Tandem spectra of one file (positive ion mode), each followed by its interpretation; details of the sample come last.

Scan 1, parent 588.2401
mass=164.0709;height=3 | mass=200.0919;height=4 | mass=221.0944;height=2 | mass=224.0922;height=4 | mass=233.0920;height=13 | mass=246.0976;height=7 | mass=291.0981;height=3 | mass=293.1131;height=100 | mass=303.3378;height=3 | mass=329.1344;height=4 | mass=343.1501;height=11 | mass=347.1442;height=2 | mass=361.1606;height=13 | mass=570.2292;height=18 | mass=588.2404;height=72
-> Formula candidates: C25H38N3O13+ 0.30. tR 90 s.

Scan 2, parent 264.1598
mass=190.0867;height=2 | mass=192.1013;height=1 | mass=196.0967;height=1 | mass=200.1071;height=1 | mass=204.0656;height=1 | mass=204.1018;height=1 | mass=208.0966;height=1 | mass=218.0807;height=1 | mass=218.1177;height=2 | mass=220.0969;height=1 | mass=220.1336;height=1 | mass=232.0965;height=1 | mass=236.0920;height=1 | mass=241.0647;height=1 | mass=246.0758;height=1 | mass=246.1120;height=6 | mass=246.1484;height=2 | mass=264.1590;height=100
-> Mass differences fit C2H6O to 218.1177, C5H8 to 196.0967. tR 91 s.

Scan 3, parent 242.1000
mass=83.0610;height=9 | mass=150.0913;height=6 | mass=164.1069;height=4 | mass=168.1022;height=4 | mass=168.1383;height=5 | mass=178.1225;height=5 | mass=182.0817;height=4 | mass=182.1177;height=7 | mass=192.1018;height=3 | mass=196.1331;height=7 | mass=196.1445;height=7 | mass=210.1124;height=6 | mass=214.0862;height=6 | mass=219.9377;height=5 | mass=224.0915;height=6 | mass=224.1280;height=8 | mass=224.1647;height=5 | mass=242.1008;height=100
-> Fragments with one fitting formula: 83.0610 C4H7N2+. tR 104 s.

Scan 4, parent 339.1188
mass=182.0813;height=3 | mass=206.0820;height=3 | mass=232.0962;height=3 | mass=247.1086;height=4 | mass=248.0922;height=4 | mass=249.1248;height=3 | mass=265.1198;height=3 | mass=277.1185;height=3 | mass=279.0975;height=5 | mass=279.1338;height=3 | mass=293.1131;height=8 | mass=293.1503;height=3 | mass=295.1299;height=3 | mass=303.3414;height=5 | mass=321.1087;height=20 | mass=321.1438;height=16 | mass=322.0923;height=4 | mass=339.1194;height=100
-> Mass differences fit NH3 to 322.0923, H2O to 321.1087, C2H4O2 to 279.0975, C2H2O3 to 265.1198. tR 114 s.

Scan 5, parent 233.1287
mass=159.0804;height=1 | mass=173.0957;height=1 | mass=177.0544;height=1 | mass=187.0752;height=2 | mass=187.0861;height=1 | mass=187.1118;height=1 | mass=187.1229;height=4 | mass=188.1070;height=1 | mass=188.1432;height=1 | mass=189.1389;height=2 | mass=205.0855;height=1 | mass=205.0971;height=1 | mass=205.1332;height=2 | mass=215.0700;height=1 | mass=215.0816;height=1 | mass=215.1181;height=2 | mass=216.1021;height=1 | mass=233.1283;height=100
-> Likely formula C13H16N2O2 ([M+H]+, ion C13H17N2O2+). tR 127 s.
Peaks:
  233.1283 C13H17N2O2+ precursor
  216.1021 C13H14NO2+
  215.1181 C13H15N2O+
  205.0971 C11H13N2O2+
  189.1389 C12H17N2+
  188.1070 C12H14NO+
  187.1229 C12H15N2+
  187.0752 C12H11O2+
  173.0957 C12H13O+
  159.0804 C11H11O+

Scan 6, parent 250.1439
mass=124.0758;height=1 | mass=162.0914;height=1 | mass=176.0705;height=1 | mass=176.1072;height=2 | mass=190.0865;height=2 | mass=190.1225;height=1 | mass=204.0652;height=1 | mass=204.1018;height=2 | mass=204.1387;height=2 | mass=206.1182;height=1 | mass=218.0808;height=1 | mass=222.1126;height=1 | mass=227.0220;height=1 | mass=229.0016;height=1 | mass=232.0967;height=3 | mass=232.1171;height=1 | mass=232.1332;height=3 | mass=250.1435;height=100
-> The ion is C14H20NO3+. tR 129 s.
Peaks:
  250.1435 C14H20NO3+ precursor
  232.1332 C14H18NO2+
  222.1126 C12H16NO3+
  206.1182 C12H16NO2+
  204.1387 C13H18NO+
  204.1018 C12H14NO2+
  190.1225 C12H16NO+
  190.0865 C11H12NO2+
  176.1072 C11H14NO+
  176.0705 C10H10NO2+
  162.0914 C10H12NO+
  124.0758 C7H10NO+

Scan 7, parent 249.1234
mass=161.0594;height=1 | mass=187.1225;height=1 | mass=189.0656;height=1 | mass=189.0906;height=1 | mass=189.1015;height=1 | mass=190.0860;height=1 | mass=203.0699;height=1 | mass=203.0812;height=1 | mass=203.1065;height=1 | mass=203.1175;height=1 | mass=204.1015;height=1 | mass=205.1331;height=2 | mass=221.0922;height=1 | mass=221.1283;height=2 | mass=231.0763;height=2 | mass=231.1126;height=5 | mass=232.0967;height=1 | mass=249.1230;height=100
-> The ion is C13H17N2O3+. This scan alone may not settle the call. tR 131 s.

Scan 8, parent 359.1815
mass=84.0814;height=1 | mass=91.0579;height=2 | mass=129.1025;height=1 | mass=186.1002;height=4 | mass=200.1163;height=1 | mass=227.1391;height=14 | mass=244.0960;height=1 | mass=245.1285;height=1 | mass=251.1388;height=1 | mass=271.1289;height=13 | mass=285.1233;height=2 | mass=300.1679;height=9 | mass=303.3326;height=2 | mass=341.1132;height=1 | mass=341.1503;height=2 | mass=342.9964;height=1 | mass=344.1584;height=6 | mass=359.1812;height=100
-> Best ion formula, uncertain: C16H27N2O7+. This scan alone may not settle the call. tR 134 s.
Peaks:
  359.1812 C16H27N2O7+ precursor
  344.1584 C15H24N2O7+•
  300.1679 C14H24N2O5+•
  271.1289 C12H19N2O5+
  245.1285 C14H17N2O2+
  227.1391 C11H19N2O3+
  129.1025 C6H13N2O+
  84.0814 C5H10N+

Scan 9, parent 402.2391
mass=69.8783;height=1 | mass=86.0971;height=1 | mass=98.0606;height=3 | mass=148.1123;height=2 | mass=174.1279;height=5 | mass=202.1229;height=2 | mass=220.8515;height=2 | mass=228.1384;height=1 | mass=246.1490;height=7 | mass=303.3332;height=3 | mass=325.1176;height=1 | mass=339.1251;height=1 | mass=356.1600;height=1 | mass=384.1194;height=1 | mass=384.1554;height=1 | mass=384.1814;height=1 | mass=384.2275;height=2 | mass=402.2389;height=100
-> Best ion formula, uncertain: C22H32N3O4+. tR 138 s.
Peaks:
  402.2389 C22H32N3O4+ precursor
  246.1490 C15H20NO2+
  228.1384 C15H18NO+
  202.1229 C13H16NO+
  174.1279 C12H16N+
  148.1123 C10H14N+
  98.0606 C5H8NO+
  86.0971 C5H12N+

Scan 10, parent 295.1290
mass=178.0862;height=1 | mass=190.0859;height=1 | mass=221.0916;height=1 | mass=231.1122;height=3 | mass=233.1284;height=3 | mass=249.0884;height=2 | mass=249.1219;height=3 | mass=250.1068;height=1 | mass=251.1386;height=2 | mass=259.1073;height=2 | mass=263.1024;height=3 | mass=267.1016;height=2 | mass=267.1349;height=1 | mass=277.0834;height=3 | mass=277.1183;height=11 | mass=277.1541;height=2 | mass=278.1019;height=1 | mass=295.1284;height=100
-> The ion is C14H19N2O5+. tR 140 s.

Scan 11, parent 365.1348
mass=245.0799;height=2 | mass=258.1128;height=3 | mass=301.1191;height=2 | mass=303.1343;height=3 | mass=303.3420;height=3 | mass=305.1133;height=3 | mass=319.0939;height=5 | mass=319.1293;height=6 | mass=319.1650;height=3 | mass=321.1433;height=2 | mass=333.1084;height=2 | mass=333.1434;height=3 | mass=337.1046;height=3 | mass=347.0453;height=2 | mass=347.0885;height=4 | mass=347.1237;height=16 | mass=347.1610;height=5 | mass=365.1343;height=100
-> Best ion formula, uncertain: C17H21N2O7+. tR 140 s.
Peaks:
  365.1343 C17H21N2O7+ precursor
  347.1237 C17H19N2O6+
  337.1046 C15H17N2O7+
  333.1084 C16H17N2O6+
  319.1293 C16H19N2O5+
  319.0939 C15H15N2O6+
  305.1133 C15H17N2O5+
  303.1343 C16H19N2O4+
  301.1191 C16H17N2O4+
  258.1128 C15H16NO3+

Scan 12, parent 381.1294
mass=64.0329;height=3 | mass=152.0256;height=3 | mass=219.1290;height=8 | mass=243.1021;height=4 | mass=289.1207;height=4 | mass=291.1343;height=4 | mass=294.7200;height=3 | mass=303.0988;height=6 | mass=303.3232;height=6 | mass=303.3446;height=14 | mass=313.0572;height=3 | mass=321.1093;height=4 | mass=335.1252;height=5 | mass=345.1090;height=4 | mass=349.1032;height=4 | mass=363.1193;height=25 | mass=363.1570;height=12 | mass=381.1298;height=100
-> Best ion formula, uncertain: C17H21N2O8+. This scan alone may not settle the call. tR 152 s.
Peaks:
  381.1298 C17H21N2O8+ precursor
  363.1193 C17H19N2O7+
  349.1032 C16H17N2O7+
  345.1090 C17H17N2O6+
  335.1252 C16H19N2O6+
  321.1093 C15H17N2O6+
  303.0988 C15H15N2O5+
  291.1343 C15H19N2O4+
  243.1021 C15H15O3+

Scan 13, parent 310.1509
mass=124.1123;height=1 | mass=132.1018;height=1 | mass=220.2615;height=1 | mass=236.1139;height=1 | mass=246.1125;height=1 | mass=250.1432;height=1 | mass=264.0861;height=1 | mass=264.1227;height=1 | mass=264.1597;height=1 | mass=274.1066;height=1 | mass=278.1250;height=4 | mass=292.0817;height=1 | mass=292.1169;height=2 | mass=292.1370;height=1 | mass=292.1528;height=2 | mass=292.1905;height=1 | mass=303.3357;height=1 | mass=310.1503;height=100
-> Mass differences fit CH4O to 278.1250. Fragments with one fitting formula: 124.1123 C8H14N+. tR 154 s.

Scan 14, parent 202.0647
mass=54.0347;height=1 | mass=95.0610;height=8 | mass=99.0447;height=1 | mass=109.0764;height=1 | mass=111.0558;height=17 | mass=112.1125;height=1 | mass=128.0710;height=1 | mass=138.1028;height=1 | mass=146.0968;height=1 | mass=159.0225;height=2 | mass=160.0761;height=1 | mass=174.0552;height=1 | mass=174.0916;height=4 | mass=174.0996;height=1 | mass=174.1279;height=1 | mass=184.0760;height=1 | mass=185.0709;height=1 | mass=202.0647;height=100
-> Best ion formula, uncertain: C7H12N3O2S+. This spectrum alone may not be enough to confirm it. tR 163 s.
Peaks:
  202.0647 C7H12N3O2S+ precursor
  159.0225 C5H7N2O2S+
  138.1028 C7H12N3+
  128.0710 C6H10NO2+
  111.0558 C5H7N2O+
  109.0764 C6H9N2+
  95.0610 C5H7N2+

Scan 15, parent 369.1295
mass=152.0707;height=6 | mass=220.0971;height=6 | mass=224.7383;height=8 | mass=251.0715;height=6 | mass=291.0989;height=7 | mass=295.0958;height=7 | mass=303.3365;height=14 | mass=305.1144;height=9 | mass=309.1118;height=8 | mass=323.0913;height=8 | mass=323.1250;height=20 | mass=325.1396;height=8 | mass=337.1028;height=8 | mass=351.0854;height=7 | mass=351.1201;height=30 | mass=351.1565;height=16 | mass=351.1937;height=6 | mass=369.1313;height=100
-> Mass differences fit H2O to 351.1201, CH2O2 to 323.1250, CH2O2 + H2O to 305.1144. tR 164 s.

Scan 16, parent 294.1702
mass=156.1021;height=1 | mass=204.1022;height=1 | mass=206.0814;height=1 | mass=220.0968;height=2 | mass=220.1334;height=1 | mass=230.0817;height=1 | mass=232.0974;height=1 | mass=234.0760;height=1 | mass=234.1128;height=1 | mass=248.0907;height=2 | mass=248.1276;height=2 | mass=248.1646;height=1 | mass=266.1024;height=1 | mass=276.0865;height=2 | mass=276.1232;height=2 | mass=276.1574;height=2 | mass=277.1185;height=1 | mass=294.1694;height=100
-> Best ion formula, uncertain: C16H24NO4+. This scan alone may not settle the call. tR 167 s.

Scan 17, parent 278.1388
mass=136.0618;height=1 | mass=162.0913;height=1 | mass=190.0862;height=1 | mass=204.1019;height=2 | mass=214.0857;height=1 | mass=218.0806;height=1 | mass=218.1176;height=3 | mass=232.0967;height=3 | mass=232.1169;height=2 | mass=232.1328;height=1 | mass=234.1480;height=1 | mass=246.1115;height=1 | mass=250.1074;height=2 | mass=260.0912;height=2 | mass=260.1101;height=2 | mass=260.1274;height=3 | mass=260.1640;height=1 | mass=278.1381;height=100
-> Best ion formula, uncertain: C15H20NO4+. This spectrum alone may not be enough to confirm it. tR 168 s.

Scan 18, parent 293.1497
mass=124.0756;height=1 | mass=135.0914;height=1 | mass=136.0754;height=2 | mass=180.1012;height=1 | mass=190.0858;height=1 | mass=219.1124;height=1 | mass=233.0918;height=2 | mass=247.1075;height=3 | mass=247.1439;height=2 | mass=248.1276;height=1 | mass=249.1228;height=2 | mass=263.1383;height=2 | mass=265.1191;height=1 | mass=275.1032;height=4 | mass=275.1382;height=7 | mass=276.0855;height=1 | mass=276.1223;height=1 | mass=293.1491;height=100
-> Mass differences fit C2H4 to 265.1191. tR 172 s.

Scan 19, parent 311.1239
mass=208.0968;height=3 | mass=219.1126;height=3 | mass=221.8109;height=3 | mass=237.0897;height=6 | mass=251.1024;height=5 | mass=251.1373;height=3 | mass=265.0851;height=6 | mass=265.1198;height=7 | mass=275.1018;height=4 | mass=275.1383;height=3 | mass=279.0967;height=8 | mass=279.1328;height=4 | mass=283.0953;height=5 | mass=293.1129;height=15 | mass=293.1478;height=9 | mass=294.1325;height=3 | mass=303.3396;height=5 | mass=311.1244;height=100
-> Best ion formula, uncertain: C14H19N2O6+. This spectrum alone may not be enough to confirm it. tR 173 s.

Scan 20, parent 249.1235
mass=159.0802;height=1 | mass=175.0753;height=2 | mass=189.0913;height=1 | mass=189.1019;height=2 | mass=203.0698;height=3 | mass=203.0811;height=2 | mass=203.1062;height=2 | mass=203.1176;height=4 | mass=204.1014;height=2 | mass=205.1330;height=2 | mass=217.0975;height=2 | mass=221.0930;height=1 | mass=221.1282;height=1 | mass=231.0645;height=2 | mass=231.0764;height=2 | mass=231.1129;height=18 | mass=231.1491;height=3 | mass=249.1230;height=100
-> The ion is C13H17N2O3+. This scan alone may not settle the call. tR 175 s.
Peaks:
  249.1230 C13H17N2O3+ precursor
  231.1129 C13H15N2O2+
  221.1282 C12H17N2O2+
  221.0930 C11H13N2O3+
  217.0975 C12H13N2O2+
  189.0913 C12H13O2+
  175.0753 C11H11O2+
  159.0802 C11H11O+

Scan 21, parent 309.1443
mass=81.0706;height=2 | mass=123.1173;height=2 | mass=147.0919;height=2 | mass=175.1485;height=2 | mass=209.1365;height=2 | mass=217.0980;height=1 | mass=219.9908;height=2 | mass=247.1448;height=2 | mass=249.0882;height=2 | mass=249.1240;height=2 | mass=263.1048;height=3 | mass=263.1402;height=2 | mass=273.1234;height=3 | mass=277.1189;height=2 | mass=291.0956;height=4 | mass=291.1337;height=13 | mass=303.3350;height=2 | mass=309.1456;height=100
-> The ion is C15H21N2O5+. This scan alone may not settle the call. tR 191 s.
Peaks:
  309.1456 C15H21N2O5+ precursor
  291.1337 C15H19N2O4+
  277.1189 C14H17N2O4+
  273.1234 C15H17N2O3+
  263.1402 C14H19N2O3+
  249.1240 C13H17N2O3+
  249.0882 C12H13N2O4+
  247.1448 C14H19N2O2+
  217.0980 C12H13N2O2+
  175.1485 C13H19+
  147.0919 C9H11N2+
  123.1173 C9H15+
  81.0706 C6H9+

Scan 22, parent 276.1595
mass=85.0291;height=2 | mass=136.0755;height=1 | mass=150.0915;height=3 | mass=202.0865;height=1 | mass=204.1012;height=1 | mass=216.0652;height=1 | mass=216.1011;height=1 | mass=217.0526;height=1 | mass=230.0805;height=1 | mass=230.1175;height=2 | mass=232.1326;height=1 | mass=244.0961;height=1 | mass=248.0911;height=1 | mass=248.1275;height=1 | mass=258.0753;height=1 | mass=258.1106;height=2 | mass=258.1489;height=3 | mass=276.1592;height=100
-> The ion is C16H22NO3+. tR 195 s.

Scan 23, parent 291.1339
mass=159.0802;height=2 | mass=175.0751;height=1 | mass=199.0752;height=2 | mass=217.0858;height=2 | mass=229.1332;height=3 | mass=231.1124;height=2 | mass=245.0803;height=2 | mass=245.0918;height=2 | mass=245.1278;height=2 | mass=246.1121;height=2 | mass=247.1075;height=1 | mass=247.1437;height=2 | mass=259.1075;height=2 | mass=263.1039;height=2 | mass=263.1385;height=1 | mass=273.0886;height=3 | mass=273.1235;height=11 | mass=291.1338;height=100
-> The ion is C15H19N2O4+. tR 200 s.

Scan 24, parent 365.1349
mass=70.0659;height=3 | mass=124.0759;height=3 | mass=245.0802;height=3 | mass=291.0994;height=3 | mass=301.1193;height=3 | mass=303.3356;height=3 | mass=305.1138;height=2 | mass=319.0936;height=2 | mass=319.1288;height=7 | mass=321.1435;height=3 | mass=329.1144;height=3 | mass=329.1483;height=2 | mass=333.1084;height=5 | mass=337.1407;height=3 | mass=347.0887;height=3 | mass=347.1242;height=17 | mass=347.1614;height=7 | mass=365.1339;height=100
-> Best ion formula, uncertain: C17H21N2O7+. This scan alone may not settle the call. tR 203 s.
Peaks:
  365.1339 C17H21N2O7+ precursor
  347.1242 C17H19N2O6+
  337.1407 C16H21N2O6+
  333.1084 C16H17N2O6+
  329.1144 C17H17N2O5+
  319.1288 C16H19N2O5+
  319.0936 C15H15N2O6+
  305.1138 C15H17N2O5+
  301.1193 C16H17N2O4+
  291.0994 C14H15N2O5+
  124.0759 C7H10NO+
  70.0659 C4H8N+

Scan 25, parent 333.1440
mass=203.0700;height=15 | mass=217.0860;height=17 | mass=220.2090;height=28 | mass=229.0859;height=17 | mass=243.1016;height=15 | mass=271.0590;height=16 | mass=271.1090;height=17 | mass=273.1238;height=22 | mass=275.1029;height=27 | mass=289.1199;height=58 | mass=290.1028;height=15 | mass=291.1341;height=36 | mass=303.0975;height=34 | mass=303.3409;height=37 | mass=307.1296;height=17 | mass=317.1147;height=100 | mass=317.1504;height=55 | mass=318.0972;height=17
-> The ion is C17H21N2O5+. This scan alone may not settle the call. tR 205 s.
Peaks:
  317.1147 C16H17N2O5+
  307.1296 C15H19N2O5+
  303.0975 C15H15N2O5+
  291.1341 C15H19N2O4+
  290.1028 C15H16NO5+
  289.1199 C15H17N2O4+
  275.1029 C14H15N2O4+
  273.1238 C15H17N2O3+
  271.1090 C15H15N2O3+
  243.1016 C15H15O3+
  229.0859 C14H13O3+
  217.0860 C13H13O3+
  203.0700 C12H11O3+

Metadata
Listed for the study as a whole: Synechococcus, environmental samples
Instrument: Orbitrap QExactive HF
Preparation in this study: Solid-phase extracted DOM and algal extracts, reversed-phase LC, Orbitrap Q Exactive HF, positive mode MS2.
Material: mixture of algal extract and marine DOM
Title: DOM Interlab-LCMS 2021 - lab15
